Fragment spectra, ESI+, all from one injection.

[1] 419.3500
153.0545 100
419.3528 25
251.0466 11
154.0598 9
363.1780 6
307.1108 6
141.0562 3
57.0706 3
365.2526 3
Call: Best ion formula, uncertain: C27H47O3+. This scan alone may not settle the call. tR 379 s.
Assigned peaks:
153.0545: C8H9O3+
419.3528: C27H47O3+ (precursor)

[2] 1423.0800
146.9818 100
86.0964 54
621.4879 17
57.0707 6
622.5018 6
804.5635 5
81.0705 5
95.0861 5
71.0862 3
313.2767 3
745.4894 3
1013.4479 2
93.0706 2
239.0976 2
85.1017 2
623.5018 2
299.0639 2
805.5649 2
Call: Small ions: 86.0964 C5H12N+, 81.0705 C6H9+, 57.0707 C4H9+. tR 456 s.

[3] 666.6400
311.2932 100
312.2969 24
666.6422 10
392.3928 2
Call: Tentatively dimethylbis[2-(octadecanoyloxy)ethyl]azanium, CCCCCCCCCCCCCCCCCC(=O)OCC[N+](C)(C)CCOC(=O)CCCCCCCCCCCCCCCCC or a related isomer (C42H84NO4, [M]+). Class: Fatty Acyls. tR 442 s.
Structure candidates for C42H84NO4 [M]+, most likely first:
dimethylbis[2-(octadecanoyloxy)ethyl]azanium, CCCCCCCCCCCCCCCCCC(=O)OCC[N+](C)(C)CCOC(=O)CCCCCCCCCCCCCCCCC, p=55%
something else, p=45%
Assigned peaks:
311.2932: C20H39O2+
666.6422: C42H84NO4+ (precursor)

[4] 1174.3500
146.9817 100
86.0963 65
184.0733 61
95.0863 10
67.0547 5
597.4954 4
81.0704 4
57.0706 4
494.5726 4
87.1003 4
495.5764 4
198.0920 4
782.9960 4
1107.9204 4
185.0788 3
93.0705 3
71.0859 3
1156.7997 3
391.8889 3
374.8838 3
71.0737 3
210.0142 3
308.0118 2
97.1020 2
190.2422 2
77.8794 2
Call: Small ions: 95.0863 C7H11+, 86.0963 C5H12N+, 67.0547 C5H7+. tR 410 s.

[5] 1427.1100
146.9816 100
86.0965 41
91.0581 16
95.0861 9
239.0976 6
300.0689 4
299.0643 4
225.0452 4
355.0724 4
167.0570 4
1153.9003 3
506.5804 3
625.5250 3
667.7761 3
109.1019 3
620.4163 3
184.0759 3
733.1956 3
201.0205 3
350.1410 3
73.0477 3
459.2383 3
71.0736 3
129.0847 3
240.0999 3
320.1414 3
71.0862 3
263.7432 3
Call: Small ions: 95.0861 C7H11+, 86.0965 C5H12N+. tR 450 s.

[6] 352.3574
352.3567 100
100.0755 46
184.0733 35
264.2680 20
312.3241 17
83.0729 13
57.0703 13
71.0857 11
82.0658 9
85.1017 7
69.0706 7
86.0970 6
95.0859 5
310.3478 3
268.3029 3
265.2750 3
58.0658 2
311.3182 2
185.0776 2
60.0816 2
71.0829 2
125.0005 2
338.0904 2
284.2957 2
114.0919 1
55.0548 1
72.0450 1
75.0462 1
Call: Small ions: 95.0859 C7H11+, 86.0970 C5H12N+, 85.1017 C6H13+, 82.0658 C5H8N+, 71.0857 C5H11+, 69.0706 C5H9+, 58.0658 C3H8N+, 57.0703 C4H9+. tR 366 s.

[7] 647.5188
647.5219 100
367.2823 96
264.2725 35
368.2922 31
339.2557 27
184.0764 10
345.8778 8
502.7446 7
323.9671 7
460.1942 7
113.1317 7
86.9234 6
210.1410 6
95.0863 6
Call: Small ions: 113.1317 C8H17+, 95.0863 C7H11+. tR 370 s.

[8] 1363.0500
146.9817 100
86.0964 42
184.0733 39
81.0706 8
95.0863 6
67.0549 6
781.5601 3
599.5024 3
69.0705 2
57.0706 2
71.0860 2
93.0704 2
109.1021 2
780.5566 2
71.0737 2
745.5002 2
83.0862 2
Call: Small ions: 95.0863 C7H11+, 86.0964 C5H12N+, 81.0706 C6H9+, 67.0549 C5H7+. tR 371 s.

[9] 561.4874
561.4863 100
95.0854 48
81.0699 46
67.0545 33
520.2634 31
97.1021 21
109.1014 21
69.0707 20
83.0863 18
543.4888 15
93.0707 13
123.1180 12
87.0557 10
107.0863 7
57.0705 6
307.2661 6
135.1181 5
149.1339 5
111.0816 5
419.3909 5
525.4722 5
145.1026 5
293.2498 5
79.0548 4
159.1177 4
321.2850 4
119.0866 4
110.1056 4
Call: Composition C36H65O4+; not identified further. This scan alone may not settle the call. tR 377 s.
Assigned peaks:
57.0705: C4H9+
67.0545: C5H7+
69.0707: C5H9+
79.0548: C6H7+
81.0699: C6H9+
83.0863: C6H11+
93.0707: C7H9+
95.0854: C7H11+
97.1021: C7H13+
107.0863: C8H11+
109.1014: C8H13+
159.1177: C12H15+
561.4863: C36H65O4+ (precursor)

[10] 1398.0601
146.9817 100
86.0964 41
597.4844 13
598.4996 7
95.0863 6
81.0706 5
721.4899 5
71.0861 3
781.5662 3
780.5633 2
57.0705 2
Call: Small ions: 95.0863 C7H11+, 86.0964 C5H12N+, 81.0706 C6H9+. tR 418 s.

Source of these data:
Source: Homo sapiens
MS platform: Q Exactive
Preparation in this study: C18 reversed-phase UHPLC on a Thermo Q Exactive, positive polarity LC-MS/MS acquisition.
Method: C18 RP-UHPLC, positive mode, Q Exactive
Material: blood plasma
Dataset: ONR HumanStudy
Tags: Sleep
